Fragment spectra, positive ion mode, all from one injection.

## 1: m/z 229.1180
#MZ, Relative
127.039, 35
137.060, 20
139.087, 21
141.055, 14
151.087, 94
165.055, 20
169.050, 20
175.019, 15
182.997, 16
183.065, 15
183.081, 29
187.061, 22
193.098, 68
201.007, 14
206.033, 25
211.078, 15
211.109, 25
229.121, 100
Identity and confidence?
Neutral losses: H2O to 211.109, 2 H2O to 193.098. Low-mass fragments fit 169.050 C8H9O4+, 151.087 C8H11N2O+, 141.055 C7H9O3+, 139.087 C7H11N2O+, 127.039 C6H7O3+. Formula: undetermined. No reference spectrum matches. It comes off at 0.9 min.

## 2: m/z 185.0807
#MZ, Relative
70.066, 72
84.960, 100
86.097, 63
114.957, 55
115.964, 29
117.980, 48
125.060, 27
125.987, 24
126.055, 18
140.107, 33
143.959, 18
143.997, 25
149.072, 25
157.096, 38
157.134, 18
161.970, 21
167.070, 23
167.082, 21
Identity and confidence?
Neutral losses: H2O to 167.070, C2H4O2 to 125.060. Low-mass fragments fit 126.055 C6H8NO2+, 125.060 C7H9O2+. Formula: undetermined. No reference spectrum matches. It comes off at 0.8 min.

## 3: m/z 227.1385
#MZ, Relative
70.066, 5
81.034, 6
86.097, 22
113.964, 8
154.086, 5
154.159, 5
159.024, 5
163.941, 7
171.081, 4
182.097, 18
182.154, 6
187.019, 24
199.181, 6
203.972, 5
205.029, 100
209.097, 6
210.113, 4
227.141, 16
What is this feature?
Best ion formula, uncertain: C11H19N2O3+. This spectrum alone may not be enough to confirm it. Much of the strong signal is not assigned to this ion. It comes off at 0.8 min.

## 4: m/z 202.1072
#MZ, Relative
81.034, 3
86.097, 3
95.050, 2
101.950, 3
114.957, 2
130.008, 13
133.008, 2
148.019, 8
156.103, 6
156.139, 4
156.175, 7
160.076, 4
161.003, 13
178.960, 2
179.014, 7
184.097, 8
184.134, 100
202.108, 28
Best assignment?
Ion formula C9H16NO4+; adduct and structure open. Much of the strong signal is not assigned to this ion. It comes off at 0.8 min.

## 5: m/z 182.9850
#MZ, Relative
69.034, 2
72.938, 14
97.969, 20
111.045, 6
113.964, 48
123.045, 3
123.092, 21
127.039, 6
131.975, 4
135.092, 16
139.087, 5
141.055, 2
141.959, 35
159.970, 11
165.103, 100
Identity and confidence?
Reads as inorganic or metal-containing ion. This scan alone may not settle the call. Confidence 0.78. It comes off at 0.9 min.

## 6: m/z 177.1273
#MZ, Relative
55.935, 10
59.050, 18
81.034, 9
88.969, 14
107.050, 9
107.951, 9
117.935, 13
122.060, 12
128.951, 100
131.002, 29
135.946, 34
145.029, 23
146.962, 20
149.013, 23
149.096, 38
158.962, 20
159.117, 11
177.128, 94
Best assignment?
Best ion formula, uncertain: C12H17O+. Much of the strong signal is not assigned to this ion. It comes off at 0.9 min.

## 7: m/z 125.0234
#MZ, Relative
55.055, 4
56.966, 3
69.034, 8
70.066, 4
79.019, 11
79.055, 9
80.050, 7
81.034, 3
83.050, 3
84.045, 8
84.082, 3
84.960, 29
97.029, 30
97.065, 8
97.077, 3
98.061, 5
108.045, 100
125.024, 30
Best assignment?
Best ion formula, uncertain: C6H5O3+. This spectrum alone may not be enough to confirm it. It comes off at 0.9 min.

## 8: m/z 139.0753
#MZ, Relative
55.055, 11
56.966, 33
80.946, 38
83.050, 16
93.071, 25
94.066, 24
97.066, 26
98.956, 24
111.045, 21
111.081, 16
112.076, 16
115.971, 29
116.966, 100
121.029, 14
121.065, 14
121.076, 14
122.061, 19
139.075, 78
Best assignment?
Ion formula C8H11O2+; adduct and structure open. It comes off at 0.8 min.

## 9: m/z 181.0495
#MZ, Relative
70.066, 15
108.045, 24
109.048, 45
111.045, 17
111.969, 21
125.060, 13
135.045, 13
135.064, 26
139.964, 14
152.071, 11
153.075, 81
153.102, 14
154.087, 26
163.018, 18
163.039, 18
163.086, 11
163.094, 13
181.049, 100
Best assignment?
Neutral losses: CH2O2 to 135.045. Low-mass fragments fit 125.060 C7H9O2+, 111.045 C6H7O2+, 108.045 C6H6NO+. Formula: undetermined. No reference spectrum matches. It comes off at 0.8 min.

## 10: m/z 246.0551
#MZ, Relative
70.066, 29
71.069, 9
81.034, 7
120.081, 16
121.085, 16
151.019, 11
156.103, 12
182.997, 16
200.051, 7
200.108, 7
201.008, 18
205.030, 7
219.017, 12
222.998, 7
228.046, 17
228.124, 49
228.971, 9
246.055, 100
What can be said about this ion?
Neutral losses: H2O to 228.046, CH2O2 to 200.051. Low-mass fragments fit 120.081 C8H10N+, 81.034 C5H5O+, 70.066 C4H8N+. Formula: undetermined. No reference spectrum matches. It comes off at 0.8 min.

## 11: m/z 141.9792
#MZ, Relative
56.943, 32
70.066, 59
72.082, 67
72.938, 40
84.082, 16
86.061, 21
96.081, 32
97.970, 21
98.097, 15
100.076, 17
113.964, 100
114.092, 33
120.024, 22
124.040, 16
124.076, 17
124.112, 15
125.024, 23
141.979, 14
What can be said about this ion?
Formula: undetermined. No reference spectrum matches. It comes off at 0.8 min.

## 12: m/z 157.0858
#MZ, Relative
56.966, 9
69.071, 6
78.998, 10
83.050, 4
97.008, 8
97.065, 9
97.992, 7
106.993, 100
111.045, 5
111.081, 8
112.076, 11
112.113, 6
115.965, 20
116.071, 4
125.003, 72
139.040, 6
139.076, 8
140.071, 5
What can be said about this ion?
Best ion formula, uncertain: C8H13O3+. Much of the strong signal is not assigned to this ion. It comes off at 0.8 min.

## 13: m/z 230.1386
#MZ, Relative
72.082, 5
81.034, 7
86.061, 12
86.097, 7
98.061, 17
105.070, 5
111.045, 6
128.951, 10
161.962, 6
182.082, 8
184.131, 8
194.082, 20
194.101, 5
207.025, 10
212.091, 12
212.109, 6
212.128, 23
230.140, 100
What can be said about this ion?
Ion formula C11H20NO4+; adduct and structure open. It comes off at 0.9 min.

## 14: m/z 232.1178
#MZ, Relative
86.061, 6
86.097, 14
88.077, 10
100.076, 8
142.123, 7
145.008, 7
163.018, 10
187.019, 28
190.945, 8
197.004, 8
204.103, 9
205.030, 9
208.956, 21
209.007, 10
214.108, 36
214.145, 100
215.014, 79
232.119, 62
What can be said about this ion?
Best ion formula, uncertain: C10H18NO5+. This spectrum alone may not be enough to confirm it. Much of the strong signal is not assigned to this ion. It comes off at 0.8 min.

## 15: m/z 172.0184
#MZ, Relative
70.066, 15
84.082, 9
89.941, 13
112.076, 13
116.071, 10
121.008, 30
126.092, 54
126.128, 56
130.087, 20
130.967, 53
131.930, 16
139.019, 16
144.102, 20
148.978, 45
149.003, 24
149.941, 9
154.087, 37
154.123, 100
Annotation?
Formula: undetermined. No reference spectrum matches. It comes off at 0.8 min.

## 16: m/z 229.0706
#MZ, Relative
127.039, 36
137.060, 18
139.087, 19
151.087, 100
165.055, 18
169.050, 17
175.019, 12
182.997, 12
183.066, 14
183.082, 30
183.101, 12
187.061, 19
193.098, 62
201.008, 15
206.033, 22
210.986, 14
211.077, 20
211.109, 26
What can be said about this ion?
Best ion formula, uncertain: C10H13O6+. Much of the strong signal is not assigned to this ion. It comes off at 0.9 min.

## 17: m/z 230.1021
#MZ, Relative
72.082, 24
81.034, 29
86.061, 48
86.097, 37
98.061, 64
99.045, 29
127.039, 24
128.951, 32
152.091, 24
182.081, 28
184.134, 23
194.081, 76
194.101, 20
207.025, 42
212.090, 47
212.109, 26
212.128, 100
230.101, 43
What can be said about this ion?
Best ion formula, uncertain: C10H16NO5+. This spectrum alone may not be enough to confirm it. Confidence 0.83. It comes off at 0.8 min.
Peak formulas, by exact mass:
72.082: C4H10N+
81.034: C5H5O+
86.061: C4H8NO+
86.097: C5H12N+
98.061: C5H8NO+
99.045: C5H7O2+
127.039: C6H7O3+
182.081: C9H12NO3+ (CH4O2 lost)
194.081: C10H12NO3+ (2 H2O lost)
230.101: C10H16NO5+ precursor

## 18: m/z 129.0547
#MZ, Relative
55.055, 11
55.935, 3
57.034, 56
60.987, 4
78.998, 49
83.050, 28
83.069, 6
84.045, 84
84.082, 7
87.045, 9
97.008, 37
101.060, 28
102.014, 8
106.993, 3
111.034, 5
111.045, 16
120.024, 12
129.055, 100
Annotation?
Ion formula C6H9O3+; adduct and structure open. It comes off at 0.9 min.

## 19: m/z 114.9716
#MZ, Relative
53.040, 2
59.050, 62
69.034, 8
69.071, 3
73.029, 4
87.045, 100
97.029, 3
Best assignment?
Formula: undetermined. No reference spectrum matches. It comes off at 0.9 min.

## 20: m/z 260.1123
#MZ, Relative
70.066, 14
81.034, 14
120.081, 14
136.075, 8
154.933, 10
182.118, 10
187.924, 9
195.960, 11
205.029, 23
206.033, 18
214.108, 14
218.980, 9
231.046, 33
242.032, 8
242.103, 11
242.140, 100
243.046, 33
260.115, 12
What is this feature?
Best ion formula, uncertain: C11H18NO6+. Another ion of the same compound would help confirm this. Much of the strong signal is not assigned to this ion. It comes off at 0.8 min.

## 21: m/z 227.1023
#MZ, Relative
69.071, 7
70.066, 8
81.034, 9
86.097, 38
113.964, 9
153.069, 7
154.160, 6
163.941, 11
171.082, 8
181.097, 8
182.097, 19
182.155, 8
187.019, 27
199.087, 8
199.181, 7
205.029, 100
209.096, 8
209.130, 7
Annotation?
Best ion formula, uncertain: C10H15N2O4+. This spectrum alone may not be enough to confirm it. Much of the strong signal is not assigned to this ion. It comes off at 0.9 min.

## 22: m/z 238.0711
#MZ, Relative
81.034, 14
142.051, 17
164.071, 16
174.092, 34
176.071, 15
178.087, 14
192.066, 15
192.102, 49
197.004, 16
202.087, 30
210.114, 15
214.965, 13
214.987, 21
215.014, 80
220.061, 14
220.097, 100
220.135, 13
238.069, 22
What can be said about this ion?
Best ion formula, uncertain: C11H12NO5+. Much of the strong signal is not assigned to this ion. It comes off at 0.8 min.

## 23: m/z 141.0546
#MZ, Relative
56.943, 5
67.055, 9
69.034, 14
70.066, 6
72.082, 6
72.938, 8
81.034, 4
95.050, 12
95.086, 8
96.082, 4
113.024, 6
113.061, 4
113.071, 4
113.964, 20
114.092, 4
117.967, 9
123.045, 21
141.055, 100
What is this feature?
Neutral losses: H2O to 123.045, C2H4 to 113.024, CH2O2 to 95.050, C2H2O3 to 67.055. Low-mass fragments fit 123.045 C7H7O2+, 113.024 C5H5O3+, 95.050 C6H7O+, 81.034 C5H5O+, 69.034 C4H5O+, 67.055 C5H7+. Formula: undetermined. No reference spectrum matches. It comes off at 0.9 min.

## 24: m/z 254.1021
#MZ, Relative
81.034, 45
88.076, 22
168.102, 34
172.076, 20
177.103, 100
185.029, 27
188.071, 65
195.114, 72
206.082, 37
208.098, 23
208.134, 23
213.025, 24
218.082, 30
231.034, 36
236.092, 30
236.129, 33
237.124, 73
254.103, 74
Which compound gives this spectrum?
Ion formula C12H16NO5+; adduct and structure open. Another ion of the same compound would help confirm this. Confidence 0.95. It comes off at 0.8 min.
Peak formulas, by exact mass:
81.034: C5H5O+
88.076: C4H10NO+
168.102: C9H14NO2+ (C3H2O3 lost)
172.076: C11H10NO+ (CH6O4 lost)
188.071: C11H10NO2+ (CH6O3 lost)
206.082: C11H12NO3+ (CH4O2 lost)
208.098: C11H14NO3+ (CH2O2 lost)
218.082: C12H12NO3+ (2 H2O lost)
236.092: C12H14NO4+ (H2O lost)
254.103: C12H16NO5+ precursor

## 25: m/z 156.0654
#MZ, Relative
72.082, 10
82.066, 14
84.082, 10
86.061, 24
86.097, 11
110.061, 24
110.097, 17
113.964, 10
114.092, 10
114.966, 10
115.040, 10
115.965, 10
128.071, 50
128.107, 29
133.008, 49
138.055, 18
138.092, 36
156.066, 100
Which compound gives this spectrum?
Ion C7H10NO3+, likely [M+H]+ of C7H9NO3; structure open. Confidence 0.78. It comes off at 0.9 min.
Peak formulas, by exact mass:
72.082: C4H10N+ (C3O3 lost)
82.066: C5H8N+ (C2H2O3 lost)
84.082: C5H10N+ (C2O3 lost)
86.061: C4H8NO+ (C3H2O2 lost)
110.061: C6H8NO+ (CH2O2 lost)
115.040: C5H7O3+ (C2H3N lost)
128.071: C6H10NO2+ (CO lost)
138.055: C7H8NO2+ (H2O lost)
156.066: C7H10NO3+ precursor

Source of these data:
Source given for the study: cereal vinegar sediment (food)
Mass spectrometer: Q Exactive HF-X
Material: cereal vinegar sediment
Extract: 80% methanol
Method: positive mode, HSS T3, Q Exactive HF-X
Project: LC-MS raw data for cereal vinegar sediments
